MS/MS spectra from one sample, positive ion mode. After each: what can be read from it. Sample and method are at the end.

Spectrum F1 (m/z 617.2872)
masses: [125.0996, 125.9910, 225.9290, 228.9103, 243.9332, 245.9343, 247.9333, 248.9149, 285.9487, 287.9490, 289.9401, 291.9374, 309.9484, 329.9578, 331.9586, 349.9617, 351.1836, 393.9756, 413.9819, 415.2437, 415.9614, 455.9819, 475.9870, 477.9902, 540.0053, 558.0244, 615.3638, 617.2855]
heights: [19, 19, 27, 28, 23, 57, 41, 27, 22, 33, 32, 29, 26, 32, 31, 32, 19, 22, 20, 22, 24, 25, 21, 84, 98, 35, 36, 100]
Tentative composition C38H42NaO6+. This ion alone may not settle the call. Much of the strong signal is not assigned to this ion. Observed at 5.5 min.

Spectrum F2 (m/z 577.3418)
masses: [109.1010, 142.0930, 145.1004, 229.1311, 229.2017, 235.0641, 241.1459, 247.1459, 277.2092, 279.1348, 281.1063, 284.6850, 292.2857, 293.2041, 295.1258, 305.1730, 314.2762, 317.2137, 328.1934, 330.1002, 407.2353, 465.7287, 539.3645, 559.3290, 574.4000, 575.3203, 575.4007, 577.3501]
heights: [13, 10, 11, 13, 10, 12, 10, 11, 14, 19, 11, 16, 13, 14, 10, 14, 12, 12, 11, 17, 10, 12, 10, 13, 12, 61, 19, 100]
Losses from the precursor: H2O to 559.3290. Low-mass fragments fit 145.1004 C11H13+, 109.1010 C8H13+. No formula scored well. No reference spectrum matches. Observed at 6.0 min.

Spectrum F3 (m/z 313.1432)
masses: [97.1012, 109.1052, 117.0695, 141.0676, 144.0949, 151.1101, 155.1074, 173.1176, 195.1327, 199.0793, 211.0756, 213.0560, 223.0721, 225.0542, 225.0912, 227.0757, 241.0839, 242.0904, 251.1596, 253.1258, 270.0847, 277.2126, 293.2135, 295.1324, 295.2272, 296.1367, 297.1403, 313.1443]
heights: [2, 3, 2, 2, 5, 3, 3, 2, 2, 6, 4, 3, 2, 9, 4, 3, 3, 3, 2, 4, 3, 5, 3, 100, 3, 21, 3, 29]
ann: [null, null, null, null, null, null, null, null, null, null, "C14H11O2+", null, null, "C14H9O3+ loss of C5H12O", null, null, null, null, null, null, null, null, null, "C19H19O3+ loss of H2O", null, null, null, "C19H21O4+ (precursor)"]
Ion C19H21O4+, likely [M+H]+ of C19H20O4; structure open. A better scan would help confirm this. Observed at 4.0 min.

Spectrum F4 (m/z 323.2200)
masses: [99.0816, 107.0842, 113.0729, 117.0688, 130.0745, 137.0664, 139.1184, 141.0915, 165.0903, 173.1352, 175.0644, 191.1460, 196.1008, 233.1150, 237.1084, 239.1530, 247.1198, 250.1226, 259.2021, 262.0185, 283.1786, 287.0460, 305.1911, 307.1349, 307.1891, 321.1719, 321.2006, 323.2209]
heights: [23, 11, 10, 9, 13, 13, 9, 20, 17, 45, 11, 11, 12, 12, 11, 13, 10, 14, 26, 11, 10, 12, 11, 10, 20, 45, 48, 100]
Tentative composition C19H31O4+. A better scan would help confirm this. Much of the strong signal is not assigned to this ion. Observed at 4.6 min.

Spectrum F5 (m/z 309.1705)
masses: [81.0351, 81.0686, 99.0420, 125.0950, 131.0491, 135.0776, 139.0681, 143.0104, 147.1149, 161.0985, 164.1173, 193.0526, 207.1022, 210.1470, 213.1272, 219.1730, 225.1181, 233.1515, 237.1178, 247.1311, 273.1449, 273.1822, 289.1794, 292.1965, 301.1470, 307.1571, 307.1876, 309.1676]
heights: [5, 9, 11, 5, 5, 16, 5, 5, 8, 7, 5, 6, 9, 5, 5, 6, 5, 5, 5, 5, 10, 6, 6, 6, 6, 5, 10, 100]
Low-mass fragments fit 164.1173 C9H14N3+. No formula scored well. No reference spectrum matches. Observed at 3.4 min.

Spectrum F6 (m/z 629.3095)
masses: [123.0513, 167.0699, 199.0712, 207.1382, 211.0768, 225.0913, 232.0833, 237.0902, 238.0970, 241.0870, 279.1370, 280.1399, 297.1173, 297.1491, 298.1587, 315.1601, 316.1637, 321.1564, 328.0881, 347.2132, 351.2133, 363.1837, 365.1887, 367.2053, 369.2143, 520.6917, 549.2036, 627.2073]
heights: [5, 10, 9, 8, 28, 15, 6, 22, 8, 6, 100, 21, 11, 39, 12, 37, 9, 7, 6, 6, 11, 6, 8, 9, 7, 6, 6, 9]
ann: [null, "C9H11O3+", null, "C13H19O2+", null, "C15H13O2+", null, "C16H13O2+", null, null, "C19H19O2+", null, null, "C19H21O3+", null, null, null, null, null, null, null, null, "C27H25O+", "C27H27O+", null, null, null, null]
Ion formula C38H45O8+; adduct and structure open. A better scan would help confirm this. Observed at 3.3 min.

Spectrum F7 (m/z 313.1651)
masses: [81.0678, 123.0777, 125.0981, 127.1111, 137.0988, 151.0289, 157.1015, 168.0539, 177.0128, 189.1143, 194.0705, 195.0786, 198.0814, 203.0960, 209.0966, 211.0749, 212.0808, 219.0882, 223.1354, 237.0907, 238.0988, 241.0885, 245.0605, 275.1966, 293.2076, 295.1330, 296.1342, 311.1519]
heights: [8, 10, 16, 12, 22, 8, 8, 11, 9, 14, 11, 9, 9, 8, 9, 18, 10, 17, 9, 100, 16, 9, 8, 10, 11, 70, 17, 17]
Tentative composition C16H25O6+. A better scan would help confirm this. Much of the strong signal is not assigned to this ion. Observed at 3.4 min.

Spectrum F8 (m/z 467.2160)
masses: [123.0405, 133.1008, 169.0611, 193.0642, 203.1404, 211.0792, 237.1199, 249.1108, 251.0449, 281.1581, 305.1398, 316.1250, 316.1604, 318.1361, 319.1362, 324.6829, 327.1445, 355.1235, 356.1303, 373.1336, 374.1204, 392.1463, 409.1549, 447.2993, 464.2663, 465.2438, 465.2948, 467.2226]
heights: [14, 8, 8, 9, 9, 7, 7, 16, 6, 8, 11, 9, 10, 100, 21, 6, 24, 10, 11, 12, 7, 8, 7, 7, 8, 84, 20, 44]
Low-mass fragments fit 133.1008 C10H13+. No formula scored well. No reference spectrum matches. Observed at 4.4 min.

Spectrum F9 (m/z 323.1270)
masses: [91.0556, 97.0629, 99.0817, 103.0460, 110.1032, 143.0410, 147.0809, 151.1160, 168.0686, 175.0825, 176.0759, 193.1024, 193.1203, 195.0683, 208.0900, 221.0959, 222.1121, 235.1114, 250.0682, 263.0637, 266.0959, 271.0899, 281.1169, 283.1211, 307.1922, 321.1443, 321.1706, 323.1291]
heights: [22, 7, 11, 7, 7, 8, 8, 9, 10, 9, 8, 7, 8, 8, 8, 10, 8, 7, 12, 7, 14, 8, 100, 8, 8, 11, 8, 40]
ann: [null, null, null, null, null, null, "C10H11O+", null, null, null, null, null, null, null, null, "C16H13O+", null, "C17H15O+ loss of C3H4O3", null, null, null, null, "C18H17O3+ loss of C2H2O", null, null, null, null, "C20H19O4+ (precursor)"]
Ion C20H19O4+, likely [M+H]+ of C20H18O4; structure open. A better scan would help confirm this. Observed at 4.0 min.

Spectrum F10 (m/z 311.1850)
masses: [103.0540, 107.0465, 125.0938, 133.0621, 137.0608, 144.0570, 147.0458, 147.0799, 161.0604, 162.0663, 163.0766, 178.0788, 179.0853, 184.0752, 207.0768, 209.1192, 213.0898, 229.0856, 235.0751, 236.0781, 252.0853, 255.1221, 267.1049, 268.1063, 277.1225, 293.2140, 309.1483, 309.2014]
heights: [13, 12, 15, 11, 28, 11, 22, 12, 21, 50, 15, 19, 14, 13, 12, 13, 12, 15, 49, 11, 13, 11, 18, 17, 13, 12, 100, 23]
Losses from the precursor: C4H8 to 255.1221. Low-mass fragments fit 103.0540 C8H7+. No formula scored well. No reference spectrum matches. Observed at 4.7 min.

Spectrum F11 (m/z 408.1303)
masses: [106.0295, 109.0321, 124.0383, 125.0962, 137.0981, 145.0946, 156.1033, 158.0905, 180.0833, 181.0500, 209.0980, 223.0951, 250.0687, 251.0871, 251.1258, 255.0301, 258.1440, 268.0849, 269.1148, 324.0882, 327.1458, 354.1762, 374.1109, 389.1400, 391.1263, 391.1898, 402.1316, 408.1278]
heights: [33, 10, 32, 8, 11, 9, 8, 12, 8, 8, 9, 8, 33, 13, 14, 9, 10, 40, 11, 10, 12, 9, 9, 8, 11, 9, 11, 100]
Tentative composition C19H22NO9+. A better scan would help confirm this. Observed at 2.3 min.

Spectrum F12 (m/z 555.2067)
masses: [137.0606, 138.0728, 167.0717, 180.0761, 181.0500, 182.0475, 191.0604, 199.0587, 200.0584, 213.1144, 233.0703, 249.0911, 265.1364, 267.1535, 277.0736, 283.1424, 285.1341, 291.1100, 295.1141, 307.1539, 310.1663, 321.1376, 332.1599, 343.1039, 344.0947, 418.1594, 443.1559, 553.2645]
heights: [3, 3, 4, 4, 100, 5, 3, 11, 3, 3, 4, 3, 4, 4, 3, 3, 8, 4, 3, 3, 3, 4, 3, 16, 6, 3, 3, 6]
ann: [null, null, null, null, "C9H9O4+", null, null, "C9H11O5+", null, null, null, null, null, null, null, null, null, null, null, null, null, null, null, null, null, null, null, null]
Ion C26H35O13+, likely [M+H]+ of C26H34O13; structure open. A better scan would help confirm this. Observed at 2.9 min.

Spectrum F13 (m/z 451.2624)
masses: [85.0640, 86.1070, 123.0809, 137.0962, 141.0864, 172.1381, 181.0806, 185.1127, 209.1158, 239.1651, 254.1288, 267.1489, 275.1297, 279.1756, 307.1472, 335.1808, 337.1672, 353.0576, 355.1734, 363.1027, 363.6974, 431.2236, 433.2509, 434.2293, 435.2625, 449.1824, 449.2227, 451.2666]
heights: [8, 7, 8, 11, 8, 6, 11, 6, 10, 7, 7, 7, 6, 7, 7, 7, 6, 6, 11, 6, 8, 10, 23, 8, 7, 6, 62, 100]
Losses from the precursor: H2O to 433.2509. Low-mass fragments fit 137.0962 C9H13O+, 123.0809 C8H11O+. No formula scored well. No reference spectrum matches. Observed at 3.4 min.

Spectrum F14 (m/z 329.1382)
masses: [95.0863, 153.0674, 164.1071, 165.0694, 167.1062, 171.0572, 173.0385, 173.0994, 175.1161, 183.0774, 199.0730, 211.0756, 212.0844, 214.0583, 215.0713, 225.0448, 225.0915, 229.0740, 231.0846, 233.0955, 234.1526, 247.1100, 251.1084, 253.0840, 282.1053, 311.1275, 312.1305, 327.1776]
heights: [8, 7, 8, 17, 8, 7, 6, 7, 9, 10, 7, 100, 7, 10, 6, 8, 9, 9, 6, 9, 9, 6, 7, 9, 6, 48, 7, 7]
ann: ["C7H11+", null, null, "C13H9+", "C10H15O2+", null, null, null, null, null, null, "C14H11O2+", null, null, null, null, "C15H13O2+", null, null, "C17H13O+ loss of C2H8O4", null, null, null, null, null, "C19H19O4+ loss of H2O", null, null]
Ion C19H21O5+, likely [M+H]+ of C19H20O5; structure open. Observed at 3.0 min.

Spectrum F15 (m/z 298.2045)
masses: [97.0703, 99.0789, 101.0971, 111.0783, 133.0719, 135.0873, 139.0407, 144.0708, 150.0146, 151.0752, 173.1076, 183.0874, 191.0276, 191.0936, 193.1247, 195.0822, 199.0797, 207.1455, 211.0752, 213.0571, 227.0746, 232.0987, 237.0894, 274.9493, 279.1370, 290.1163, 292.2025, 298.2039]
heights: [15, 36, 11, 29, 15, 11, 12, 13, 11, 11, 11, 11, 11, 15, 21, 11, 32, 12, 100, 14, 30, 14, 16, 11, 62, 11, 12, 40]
Low-mass fragments fit 173.1076 C11H13N2+. No formula scored well. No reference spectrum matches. Observed at 3.6 min.

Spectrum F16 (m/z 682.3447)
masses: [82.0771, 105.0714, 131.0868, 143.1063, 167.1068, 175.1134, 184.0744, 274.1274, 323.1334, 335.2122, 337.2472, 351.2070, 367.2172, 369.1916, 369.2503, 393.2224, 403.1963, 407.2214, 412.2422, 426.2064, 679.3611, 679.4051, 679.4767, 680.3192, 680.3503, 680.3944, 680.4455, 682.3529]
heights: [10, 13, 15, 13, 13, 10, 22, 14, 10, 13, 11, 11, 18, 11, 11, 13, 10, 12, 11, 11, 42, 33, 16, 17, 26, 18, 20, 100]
Low-mass fragments fit 167.1068 C10H15O2+, 143.1063 C8H15O2+. No formula scored well. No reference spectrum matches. Observed at 5.1 min.

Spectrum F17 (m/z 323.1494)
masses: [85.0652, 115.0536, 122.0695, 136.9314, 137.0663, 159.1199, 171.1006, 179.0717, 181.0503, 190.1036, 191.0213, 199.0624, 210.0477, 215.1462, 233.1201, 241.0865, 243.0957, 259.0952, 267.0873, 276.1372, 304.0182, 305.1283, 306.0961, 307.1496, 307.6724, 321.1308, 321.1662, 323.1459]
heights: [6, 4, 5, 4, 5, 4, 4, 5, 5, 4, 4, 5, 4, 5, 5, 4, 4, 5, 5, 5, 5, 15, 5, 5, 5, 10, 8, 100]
Losses from the precursor: C4H8 to 267.0873. Low-mass fragments fit 115.0536 C9H7+, 85.0652 C5H9O+. No formula scored well. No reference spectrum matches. Observed at 2.6 min.

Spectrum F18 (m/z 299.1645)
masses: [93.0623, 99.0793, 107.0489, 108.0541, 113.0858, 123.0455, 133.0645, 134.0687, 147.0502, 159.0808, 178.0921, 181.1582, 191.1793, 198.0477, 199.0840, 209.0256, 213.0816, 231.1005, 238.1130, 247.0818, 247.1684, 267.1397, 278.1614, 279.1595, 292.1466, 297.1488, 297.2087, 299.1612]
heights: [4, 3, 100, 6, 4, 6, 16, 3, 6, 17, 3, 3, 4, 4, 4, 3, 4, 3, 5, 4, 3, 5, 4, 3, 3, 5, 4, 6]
ann: [null, null, "C7H7O+", null, null, null, "C9H9O+", null, null, "C11H11O+", null, null, null, null, null, null, null, null, null, null, null, null, null, null, null, null, null, "C19H23O3+ (precursor)"]
Ion C19H23O3+, likely [M+H]+ of C19H22O3; structure open. Observed at 4.4 min.
Candidates for C19H22O3 [M+H]+, with the chance of each: 1,7-bis(4-hydroxyphenyl)heptan-3-one, O=C(CCCCc1ccc(O)cc1)CCc1ccc(O)cc1: 14% | something else: 86%

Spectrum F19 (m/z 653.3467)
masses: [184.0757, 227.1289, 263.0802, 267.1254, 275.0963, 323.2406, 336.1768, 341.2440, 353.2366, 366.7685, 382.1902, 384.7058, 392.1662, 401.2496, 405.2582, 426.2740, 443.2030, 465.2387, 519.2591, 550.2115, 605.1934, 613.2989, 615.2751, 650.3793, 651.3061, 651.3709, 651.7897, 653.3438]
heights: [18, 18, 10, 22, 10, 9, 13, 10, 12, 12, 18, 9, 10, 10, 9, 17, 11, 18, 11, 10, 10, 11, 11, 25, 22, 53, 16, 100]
No formula scored well. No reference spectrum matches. Observed at 5.0 min.
